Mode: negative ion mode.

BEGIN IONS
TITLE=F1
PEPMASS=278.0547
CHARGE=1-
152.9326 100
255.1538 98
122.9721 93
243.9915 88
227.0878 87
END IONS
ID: Tentative composition C8H13N3O6P-. Much of the strong signal is not assigned to this ion. Elutes at 834 s.

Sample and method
Sample origin: Mus musculus
Mass spectrometer: Thermo Exactive Plus Orbitrap
Method: HILIC, negative mode
Time: 9 h
Genotype: wild type
Treatment: cystine starvation plus LPS
Material: bone marrow-derived macrophages
This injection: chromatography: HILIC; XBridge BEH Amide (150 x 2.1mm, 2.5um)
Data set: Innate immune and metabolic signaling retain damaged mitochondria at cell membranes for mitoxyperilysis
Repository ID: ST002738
